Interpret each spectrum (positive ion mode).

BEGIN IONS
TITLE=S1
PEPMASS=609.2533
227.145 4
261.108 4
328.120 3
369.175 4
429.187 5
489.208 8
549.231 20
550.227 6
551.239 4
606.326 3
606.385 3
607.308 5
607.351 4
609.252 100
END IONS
Losses from the precursor: C2H4O2 to 549.231, C6H12O6 to 429.187. Likely formula C28H42O13 ([M+Na]+, ion C28H42NaO13+). A better scan would help confirm this. Eluted at 3.8 min.

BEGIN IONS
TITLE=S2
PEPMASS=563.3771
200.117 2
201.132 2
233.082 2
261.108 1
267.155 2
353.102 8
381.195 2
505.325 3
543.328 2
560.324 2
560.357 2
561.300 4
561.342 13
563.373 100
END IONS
Ion formula probably C27H56NaO10+. Another ion of the same compound would help confirm this. Eluted at 3.8 min.

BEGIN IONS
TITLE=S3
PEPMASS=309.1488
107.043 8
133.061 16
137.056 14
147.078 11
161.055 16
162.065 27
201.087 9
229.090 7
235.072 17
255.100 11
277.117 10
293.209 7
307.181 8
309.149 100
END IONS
Ion formula probably C20H21O3+. A better scan would help confirm this. Eluted at 3.8 min.

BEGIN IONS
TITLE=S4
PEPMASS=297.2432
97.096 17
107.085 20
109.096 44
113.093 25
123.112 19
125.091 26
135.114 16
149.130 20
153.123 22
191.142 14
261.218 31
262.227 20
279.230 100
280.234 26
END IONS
Losses from the precursor: H2O to 279.230. Ion formula C18H33O3+; adduct and structure open. Eluted at 3.8 min.

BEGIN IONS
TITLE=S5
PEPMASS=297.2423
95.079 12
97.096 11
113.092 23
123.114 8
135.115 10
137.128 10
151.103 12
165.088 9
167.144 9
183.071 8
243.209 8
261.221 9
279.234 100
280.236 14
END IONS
Ion formula C18H33O3+; adduct and structure open. Eluted at 3.8 min.

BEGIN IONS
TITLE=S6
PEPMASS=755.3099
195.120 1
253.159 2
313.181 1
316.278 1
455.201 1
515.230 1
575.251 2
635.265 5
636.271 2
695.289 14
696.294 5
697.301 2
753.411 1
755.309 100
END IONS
Losses from the precursor: C2H4O2 to 695.289. Ion formula probably C34H52NaO17+. A better scan would help confirm this. Eluted at 3.8 min.

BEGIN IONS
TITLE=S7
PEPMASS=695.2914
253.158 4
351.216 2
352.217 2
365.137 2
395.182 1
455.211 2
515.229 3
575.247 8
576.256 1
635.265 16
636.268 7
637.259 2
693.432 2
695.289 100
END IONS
Losses from the precursor: C2H4O2 to 635.265, C6H12O6 to 515.229. Ion formula probably C32H48NaO15+. A better scan would help confirm this. Eluted at 3.8 min.

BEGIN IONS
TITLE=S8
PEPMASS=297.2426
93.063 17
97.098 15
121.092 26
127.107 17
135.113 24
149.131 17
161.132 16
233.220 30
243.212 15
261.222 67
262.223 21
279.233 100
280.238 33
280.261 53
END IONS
Losses from the precursor: H2O to 279.233, 2 H2O to 261.222, 3 H2O to 243.212. Ion formula C18H33O3+; adduct and structure open. Eluted at 3.8 min.

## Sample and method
Species: Homo sapiens
Mass spectrometer: maXis
Clinical group: healthy
Material: skin
Title: DrugMetabolism
